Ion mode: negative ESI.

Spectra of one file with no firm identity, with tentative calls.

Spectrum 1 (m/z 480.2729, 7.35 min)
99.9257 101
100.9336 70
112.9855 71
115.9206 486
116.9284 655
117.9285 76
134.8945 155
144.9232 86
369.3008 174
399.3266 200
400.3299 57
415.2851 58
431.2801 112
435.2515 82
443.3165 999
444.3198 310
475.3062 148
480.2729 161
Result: Ion formula C22H43NO8P-; adduct and structure open. This scan alone may not settle the call. Much of the strong signal is not assigned to this ion.

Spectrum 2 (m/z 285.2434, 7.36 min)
237.2224 63 C16H29O-
239.2380 470 C16H31O-
285.2436 999 C17H33O3- precursor
Result: Ion formula C17H33O3-; adduct and structure open.

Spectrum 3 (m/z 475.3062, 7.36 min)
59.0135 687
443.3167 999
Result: Ion formula probably C28H43O6-.

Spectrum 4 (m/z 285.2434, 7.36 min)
237.2225 61 C16H29O-
239.2382 423 C16H31O-
285.2438 999 C17H33O3- precursor
Result: Ion formula C17H33O3-; adduct and structure open.

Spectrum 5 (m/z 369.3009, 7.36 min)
307.3008 286 C21H39O-
351.2906 111 C22H39O3-
369.3013 999 C22H41O4- precursor
Result: Ion formula C22H41O4-; adduct and structure open. Likely class: Fatty Acyls.

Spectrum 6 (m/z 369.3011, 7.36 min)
307.3008 308 C21H39O-
351.2906 91 C22H39O3-
369.3013 999 C22H41O4- precursor
Result: Ion formula C22H41O4-; adduct and structure open.

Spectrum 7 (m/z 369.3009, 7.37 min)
307.3008 308 C21H39O-
351.2906 95 C22H39O3-
369.3012 999 C22H41O4- precursor
Result: Ion formula C22H41O4-; adduct and structure open.

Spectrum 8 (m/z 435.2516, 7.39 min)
78.9589 277 O3P-
152.9959 999 C3H6O5P-
435.2507 759 C21H40O7P- precursor
Result: C21H40O7P-; most likely C21H41O7P as [M-H]-. No structure assigned. Likely class: Glycerophospholipids.
